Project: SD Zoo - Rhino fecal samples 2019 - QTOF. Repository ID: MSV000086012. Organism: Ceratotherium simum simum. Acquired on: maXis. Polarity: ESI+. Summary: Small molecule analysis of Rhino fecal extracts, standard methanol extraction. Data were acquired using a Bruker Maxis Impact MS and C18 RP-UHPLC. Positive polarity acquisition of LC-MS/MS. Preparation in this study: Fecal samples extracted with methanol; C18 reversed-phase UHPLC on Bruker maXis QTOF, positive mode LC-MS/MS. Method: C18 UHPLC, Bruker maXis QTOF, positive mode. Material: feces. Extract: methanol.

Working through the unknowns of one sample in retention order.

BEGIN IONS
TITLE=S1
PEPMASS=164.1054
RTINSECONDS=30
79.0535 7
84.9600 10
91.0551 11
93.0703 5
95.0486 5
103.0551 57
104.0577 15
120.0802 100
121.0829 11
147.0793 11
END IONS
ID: Neutral losses: NH3 to 147.0793.

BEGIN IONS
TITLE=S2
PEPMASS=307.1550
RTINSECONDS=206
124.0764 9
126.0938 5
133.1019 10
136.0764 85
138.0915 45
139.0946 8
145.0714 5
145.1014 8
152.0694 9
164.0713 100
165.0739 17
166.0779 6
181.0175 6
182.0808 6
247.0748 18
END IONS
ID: Low-mass fragments fit 145.1014 C11H13+, 136.0764 C8H10NO+, 133.1019 C10H13+, 124.0764 C7H10NO+.

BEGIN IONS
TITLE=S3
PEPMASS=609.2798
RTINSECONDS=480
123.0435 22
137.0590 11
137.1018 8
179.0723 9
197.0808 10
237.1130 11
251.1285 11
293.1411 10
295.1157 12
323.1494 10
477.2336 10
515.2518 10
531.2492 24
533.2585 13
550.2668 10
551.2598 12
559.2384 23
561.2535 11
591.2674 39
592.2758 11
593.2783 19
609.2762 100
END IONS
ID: Neutral losses: H2O to 591.2674. Candidate ion formulas, none certain: C31H42N2NaO9+ (94% of fragment height). If right, neutral C31H42N2O9, [M+Na]+. Under C31H42N2NaO9+: main product ions: 591.2674 C31H40N2NaO8+, 561.2535 C30H38N2NaO7+, 551.2598 C30H40NaO8+, 251.1285 C14H19O4+.

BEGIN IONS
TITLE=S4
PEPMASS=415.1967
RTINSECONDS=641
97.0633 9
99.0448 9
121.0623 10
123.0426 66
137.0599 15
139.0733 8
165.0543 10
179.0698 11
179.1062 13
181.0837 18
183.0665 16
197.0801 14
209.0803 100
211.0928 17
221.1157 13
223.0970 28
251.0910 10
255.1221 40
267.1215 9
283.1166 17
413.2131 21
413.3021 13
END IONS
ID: Low-mass fragments fit 99.0448 C5H7O2+. Candidate ion formulas, none certain: C21H27N4O5+ (86% of fragment height).

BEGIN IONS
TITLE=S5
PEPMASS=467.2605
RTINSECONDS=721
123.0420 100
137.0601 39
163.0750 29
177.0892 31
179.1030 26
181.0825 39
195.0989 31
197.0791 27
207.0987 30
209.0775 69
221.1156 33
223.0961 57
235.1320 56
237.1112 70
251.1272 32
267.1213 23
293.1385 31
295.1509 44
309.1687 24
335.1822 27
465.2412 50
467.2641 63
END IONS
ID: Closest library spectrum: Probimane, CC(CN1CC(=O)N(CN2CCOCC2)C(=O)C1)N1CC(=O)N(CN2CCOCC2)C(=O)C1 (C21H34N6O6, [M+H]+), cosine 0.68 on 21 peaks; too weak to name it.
